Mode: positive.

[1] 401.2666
119.0852   72 <C9H11+>,
129.0161   70 <C3H6NaO4+>,
129.0696   73 <C10H9+>,
133.1004   99,
143.0848   79,
157.1044   97,
161.1334   101 <C12H17+>,
169.1011   67 <C13H13+>,
171.1147   75,
175.1479   101 <C13H19+>,
189.1335   72,
223.1494   67,
269.2258   99,
293.2198   115,
311.2404   238 <C22H31O+ loss of CH7NaO3>,
385.2950   71,
399.3103   148,
401.2649   999 <C23H38NaO4+ (precursor)>
Interpretation: Tentative composition C23H38NaO4+. A better scan would help confirm this. Confidence 0.82. Elutes at 516 s.

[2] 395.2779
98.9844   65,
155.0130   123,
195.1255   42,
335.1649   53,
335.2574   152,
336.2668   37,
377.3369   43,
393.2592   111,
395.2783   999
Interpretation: Tentative composition C21H40NaO5+. A better scan would help confirm this. Elutes at 499 s.

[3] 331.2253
109.1016   122 <C8H13+>,
121.1026   81 <C9H13+>,
133.1006   86 <C10H13+>,
149.1339   73 <C11H17+>,
161.1331   104 <C12H17+>,
163.1496   74 <C12H19+>,
165.1628   73,
167.1427   106 <C11H19O+>,
179.1428   150 <C12H19O+>,
179.1795   146 <C13H23+>,
193.1584   67 <C13H21O+>,
213.1861   70 <C13H25O2+>,
245.2272   643 <C18H29+ loss of CH3NaO3>,
246.2296   161,
263.2384   999 <C18H31O+ loss of CHNaO2>,
264.2394   226,
295.2645   440,
331.2243   277 <C19H32NaO3+ (precursor)>
Interpretation: Tentative composition C19H32NaO3+. Another ion of the same compound would help confirm this. Confidence 0.87. Elutes at 532 s.

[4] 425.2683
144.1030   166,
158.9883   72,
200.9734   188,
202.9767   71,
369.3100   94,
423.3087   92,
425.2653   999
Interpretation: Tentative composition C25H38NaO4+. A better scan would help confirm this. Elutes at 512 s.

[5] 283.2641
95.0850   84 <C7H11+>,
97.0651   85 <C6H9O+>,
111.0781   75,
121.1014   192 <C9H13+>,
135.1157   223 <C10H15+>,
149.1334   222 <C11H17+>,
151.1480   165 <C11H19+>,
153.1266   130 <C10H17O+>,
163.1482   255,
167.1429   103 <C11H19O+>,
177.1630   210,
181.1608   85,
195.1718   133,
233.2270   999 <C17H29+ loss of CH6O2>,
234.2299   161,
251.2373   731 <C17H31O+ loss of CH4O>,
252.2415   92,
283.2632   226 <C18H35O2+ (precursor)>
Interpretation: A weak lead: FA 17:1 methyl ester, C18H34O2, [M+H]+. Confidence 0.53. Elutes at 543 s.

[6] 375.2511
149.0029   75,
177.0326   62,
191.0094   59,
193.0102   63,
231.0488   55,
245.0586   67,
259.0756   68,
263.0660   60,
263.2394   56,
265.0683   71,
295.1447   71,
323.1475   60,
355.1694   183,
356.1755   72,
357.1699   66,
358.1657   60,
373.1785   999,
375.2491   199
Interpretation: Tentative composition C21H36NaO4+. Another ion of the same compound would help confirm this. Much of the strong signal is not assigned to this ion. Elutes at 502 s.

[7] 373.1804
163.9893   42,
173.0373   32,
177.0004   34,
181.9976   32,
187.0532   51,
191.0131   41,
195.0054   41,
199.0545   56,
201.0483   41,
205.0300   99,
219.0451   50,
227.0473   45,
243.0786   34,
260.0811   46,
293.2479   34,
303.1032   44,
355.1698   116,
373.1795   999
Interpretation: Mass differences fit H2O to 355.1698. Candidate ion formulas, none certain: C17H29N2O5S+ (92% of fragment height). Elutes at 505 s.

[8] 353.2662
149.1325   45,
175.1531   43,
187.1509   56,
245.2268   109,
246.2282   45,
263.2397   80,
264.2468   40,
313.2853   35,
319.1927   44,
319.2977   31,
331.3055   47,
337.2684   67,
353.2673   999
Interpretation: Tentative composition C19H38NaO4+. Another ion of the same compound would help confirm this. Elutes at 543 s.

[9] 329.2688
95.0869   123 <C7H11+>,
97.0985   84,
121.1009   227 <C9H13+>,
123.1143   110,
135.1174   173 <C10H15+>,
137.1347   162,
149.1323   148 <C11H17+>,
207.1246   108,
219.2108   790 <C16H27+>,
220.2156   117,
237.2215   942 <C16H29O+ loss of C3H8O3>,
238.2251   206,
279.2320   255 <C18H31O2+ loss of CH6O2>,
289.1213   116,
311.2579   999 <C19H35O3+ loss of H2O>,
312.2610   241,
327.2690   84,
329.2691   159 <C19H37O4+ (precursor)>
Interpretation: Probably MG 16:1, C19H36O4, as [M+H]+. Confidence 0.76. Elutes at 497 s.

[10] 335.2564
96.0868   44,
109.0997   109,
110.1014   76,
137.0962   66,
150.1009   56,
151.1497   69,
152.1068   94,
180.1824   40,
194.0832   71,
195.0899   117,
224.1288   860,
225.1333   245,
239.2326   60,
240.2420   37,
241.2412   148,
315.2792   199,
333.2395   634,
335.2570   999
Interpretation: Tentative composition C19H36NaO3+. A better scan would help confirm this. Elutes at 552 s.

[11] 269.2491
107.0860   103 <C8H11+>,
109.1010   100 <C8H13+>,
121.1017   139 <C9H13+>,
123.1178   88 <C9H15+>,
125.0966   75 <C8H13O+>,
135.1172   318 <C10H15+>,
137.1329   107 <C10H17+>,
139.1127   92 <C9H15O+>,
149.1328   246,
153.1278   90 <C10H17O+>,
163.1476   186,
167.1444   78 <C11H19O+>,
177.1648   115,
219.2120   999 <C16H27+ loss of CH6O2>,
220.2156   151,
237.2222   657 <C16H29O+ loss of CH4O>,
238.2242   140,
269.2484   169 <C17H33O2+ (precursor)>
Interpretation: Ion formula C17H33O2+; adduct and structure open. Confidence 1.00. Elutes at 509 s.

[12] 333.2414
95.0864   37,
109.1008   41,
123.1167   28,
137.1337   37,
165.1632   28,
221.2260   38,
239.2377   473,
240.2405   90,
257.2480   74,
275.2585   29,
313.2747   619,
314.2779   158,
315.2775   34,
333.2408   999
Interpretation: Ion formula C19H34NaO3+; adduct and structure open. Another ion of the same compound would help confirm this. Elutes at 555 s.

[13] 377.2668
105.0683   95,
119.0855   82 <C9H11+>,
121.1001   56,
131.0845   89,
133.1006   96 <C10H13+>,
147.1173   72 <C11H15+>,
157.1005   72,
161.1308   82,
171.1174   75 <C13H15+>,
175.1472   68,
191.1813   56 <C14H23+>,
203.1801   129 <C15H23+>,
269.2261   264,
287.2382   433 <C20H31O+ loss of CH7NaO3>,
288.2398   121,
361.2742   51,
375.2519   73,
377.2672   999 <C21H38NaO4+ (precursor)>
Interpretation: Probably MG 18:2, C21H38O4, as [M+Na]+. Another ion of the same compound would help confirm this. Confidence 0.72. Elutes at 522 s.

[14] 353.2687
107.0842   106,
121.1013   151 <C9H13+>,
133.1016   106 <C10H13+>,
135.1187   182,
143.0876   95,
149.1330   221 <C11H17+>,
163.1484   107 <C12H19+>,
173.1338   95 <C13H17+>,
175.1475   100 <C13H19+>,
177.1613   120,
187.1505   99,
243.2108   250 <C18H27+>,
261.2215   999 <C18H29O+ loss of C3H8O3>,
262.2238   185,
263.2346   181,
335.2582   195 <C21H35O3+ loss of H2O>,
351.2502   893,
353.2663   509 <C21H37O4+ (precursor)>
Interpretation: Probably MG 18:3, C21H36O4, as [M+H]+. Confidence 0.84. Elutes at 495 s.

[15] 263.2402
95.0857   120 <C7H11+>,
105.0701   78 <C8H9+>,
107.0859   68 <C8H11+>,
109.1013   141 <C8H13+>,
119.0851   85 <C9H11+>,
121.1025   95 <C9H13+>,
123.1174   92 <C9H15+>,
133.1004   77 <C10H13+>,
135.1172   85 <C10H15+>,
147.1171   97 <C11H15+>,
149.1337   93 <C11H17+>,
161.1328   111 <C12H17+>,
163.1488   61 <C12H19+>,
165.1640   94 <C12H21+ loss of C6H10O>,
175.1488   97 <C13H19+ loss of C5H12O>,
245.2271   479 <C18H29+ loss of H2O>,
246.2308   87,
263.2382   999 <C18H31O+ (precursor)>
Interpretation: Probably FA 18:2, C18H32O2, as [M+H-H2O]+. Confidence 0.71. Elutes at 524 s.

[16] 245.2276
105.0682   158,
107.0861   94 <C8H11+>,
119.0860   75 <C9H11+>,
122.1038   82,
124.0866   73,
135.1166   85 <C10H15+>,
137.1338   68 <C10H17+>,
147.1167   129 <C11H15+ loss of C7H14>,
149.1317   146 <C11H17+ loss of C7H12>,
151.1493   79 <C11H19+ loss of C7H10>,
161.1331   166 <C12H17+ loss of C6H12>,
163.1489   130 <C12H19+ loss of C6H10>,
164.9831   119,
175.1488   100 <C13H19+ loss of C5H10>,
177.1632   98 <C13H21+ loss of C5H8>,
189.1619   65,
243.2875   115,
245.2265   999 <C18H29+ (precursor)>
Interpretation: Tentative composition C18H29+. Confidence 0.79. Elutes at 517 s.

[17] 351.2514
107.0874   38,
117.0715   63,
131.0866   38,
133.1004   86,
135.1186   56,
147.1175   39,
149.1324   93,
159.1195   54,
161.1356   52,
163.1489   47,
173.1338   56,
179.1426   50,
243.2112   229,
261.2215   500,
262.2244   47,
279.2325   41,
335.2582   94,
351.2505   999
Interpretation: By mass alone: 163.1489 C12H19+, 147.1175 C11H15+, 131.0866 C10H11+. Elutes at 496 s.

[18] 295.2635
133.1013   297 <C10H13+>,
135.1179   194 <C10H15+>,
137.0967   169 <C9H13O+>,
149.1334   219 <C11H17+>,
153.1268   204 <C10H17O+>,
175.1493   162,
179.1823   157,
181.1582   168 <C12H21O+>,
189.1644   185,
213.1864   181 <C13H25O2+ loss of C6H10>,
219.2107   150 <C16H27+ loss of C3H8O2>,
221.2266   221 <C16H29+ loss of C3H6O2>,
225.1862   158 <C14H25O2+ loss of C5H10>,
245.2273   798 <C18H29+ loss of CH6O2>,
246.2319   315,
263.2374   999 <C18H31O+ loss of CH4O>,
264.2436   228,
295.2660   230 <C19H35O2+ (precursor)>
Interpretation: Likely formula C19H34O2 ([M+H]+, ion C19H35O2+). Confidence 0.79. Elutes at 530 s.

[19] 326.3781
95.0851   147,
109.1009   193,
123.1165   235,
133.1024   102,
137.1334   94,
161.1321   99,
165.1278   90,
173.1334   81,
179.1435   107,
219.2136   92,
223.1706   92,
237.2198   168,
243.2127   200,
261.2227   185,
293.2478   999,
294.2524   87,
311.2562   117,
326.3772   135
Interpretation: Ion formula C22H48N+; adduct and structure open. A better scan would help confirm this. Much of the strong signal is not assigned to this ion. Elutes at 503 s.

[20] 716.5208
282.2791   75 <C18H36NO+>,
283.2846   43,
306.2800   999 <C20H36NO+>,
307.2829   260,
308.2914   50,
313.2735   77 <C19H37O3+>,
314.2826   43,
401.2674   150 <C18H42O7P+>,
402.2696   100
Interpretation: [M+H]+ of C39H74NO8P; a weak lead is LNAPE 16:0/N-18:2, CCCCCC=CCC=CCCCCCCCC(=O)NCCOP(=O)(O)OCC(O)COC(=O)CCCCCCCCCCCCCCC or something close to it. Confidence 0.68. Elutes at 521 s.
Chance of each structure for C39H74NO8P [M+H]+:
  68% LNAPE 16:0/N-18:2, CCCCCC=CCC=CCCCCCCCC(=O)NCCOP(=O)(O)OCC(O)COC(=O)CCCCCCCCCCCCCCC
  8% CCCCCC=CCC=CCCCCCCCC(=O)NCCOP(=O)(O)OCC(COCCCCCCCCCCCCCC)OC(C)=O
  4% CCCCCC=CCC=CCCCCCCCC(=O)NCCOP(=O)(O)OCC(COCCCCCCCCCCC(C)C)OC(=O)CC
  20% none of these

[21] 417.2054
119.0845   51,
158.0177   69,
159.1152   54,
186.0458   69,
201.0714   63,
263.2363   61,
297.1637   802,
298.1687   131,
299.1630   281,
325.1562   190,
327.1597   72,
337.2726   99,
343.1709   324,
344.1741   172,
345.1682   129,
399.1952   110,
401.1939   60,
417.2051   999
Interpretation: Mass differences fit H2O to 399.1952. Elutes at 517 s.

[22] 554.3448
98.9836   94 <H4O4P+>,
106.0493   76 <C3H8NO3+>,
109.1016   79 <C8H13+>,
155.0095   208 <C3H8O5P+>,
173.0230   161,
260.0555   100,
263.2345   65,
337.2011   86,
369.3362   999 <C23H45O3+>,
370.3401   305,
371.3403   61,
374.2582   197,
374.7576   108,
382.3333   167 <C23H44NO3+>,
449.3018   412 <C23H46O6P+>,
450.3076   177,
536.3339   157 <C26H51NO8P+ loss of H2O>,
554.3423   155 <C26H53NO9P+ (precursor)>
Interpretation: Probably LPS 20:0, C26H52NO9P, as [M+H]+. Confidence 0.74. Elutes at 523 s.

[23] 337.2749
95.0858   32 <C7H11+>,
109.1012   43 <C8H13+>,
119.0850   30 <C9H11+>,
121.1011   27 <C9H13+>,
123.0824   58,
123.1181   21 <C9H15+>,
133.1004   22 <C10H13+>,
135.0850   18,
149.1319   18 <C11H17+>,
151.1101   21,
175.1494   24 <C13H19+>,
179.1430   52 <C12H19O+>,
181.1557   18,
245.2268   35 <C18H29+ loss of C3H8O3>,
263.2386   105 <C18H31O+ loss of C3H6O2>,
264.2458   19,
335.2578   143,
337.2747   999 <C21H37O3+ (precursor)>
Interpretation: Likely formula C21H36O3 ([M+H]+, ion C21H37O3+). Confidence 0.82. Elutes at 523 s.
Chance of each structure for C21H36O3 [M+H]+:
  10% oxiran-2-ylmethyl (9Z,12Z)-octadeca-9,12-dienoate, CCCCCC=CCC=CCCCCCCCC(=O)OCC1CO1
  90% none of these

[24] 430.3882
149.1323   42 <C11H17+>,
165.0917   114 <C10H13O2+>,
185.1310   46,
223.0110   45,
311.2931   999 <C20H39O2+>,
312.2967   276,
428.3745   140,
430.3888   735 <C25H52NO4+ (precursor)>
Interpretation: [M]+ of C25H52NO4; a weak lead is bis(2-hydroxyethyl)-methyl-(2-octadecanoyloxyethyl)azanium, CCCCCCCCCCCCCCCCCC(=O)OCC[N+](C)(CCO)CCO or something close to it. Confidence 0.59. Elutes at 508 s.
Chance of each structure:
  59% bis(2-hydroxyethyl)-methyl-(2-octadecanoyloxyethyl)azanium, CCCCCCCCCCCCCCCCCC(=O)OCC[N+](C)(CCO)CCO as [M]+
  4% 2-(2-prop-2-enoxyethoxy)ethyl octadecanoate, C=CCOCCOCCOC(=O)CCCCCCCCCCCCCCCCC as [M+NH4]+
  3% 2-[2-[2-(methylamino)ethoxy]ethoxy]ethyl octadecanoate, CCCCCCCCCCCCCCCCCC(=O)OCCOCCOCCNC as [M+H]+
  34% none of these

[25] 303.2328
105.0712   78 <C8H9+>,
117.0692   89 <C9H9+>,
119.0849   72 <C9H11+>,
133.1023   111 <C10H13+>,
135.1148   99,
145.1031   62,
147.1162   75 <C11H15+>,
149.0961   74 <C10H13O+>,
161.1329   96 <C12H17+>,
173.1315   68 <C13H17+>,
175.1496   125 <C13H19+>,
189.1667   83,
195.1393   76 <C12H19O2+>,
203.1796   67 <C15H23+>,
219.1373   79 <C14H19O2+ loss of C6H12>,
221.1527   69 <C14H21O2+ loss of C6H10>,
285.2216   68 <C20H29O+ loss of H2O>,
303.2323   999 <C20H31O2+ (precursor)>
Interpretation: Likely formula C20H30O2 ([M+H]+, ion C20H31O2+). Confidence 0.84. Elutes at 529 s.

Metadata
Organism: Homo sapiens
Mass spectrometer: maXis
Study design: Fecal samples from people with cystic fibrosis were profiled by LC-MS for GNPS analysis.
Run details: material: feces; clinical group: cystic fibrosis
Data set: CF Fecal study
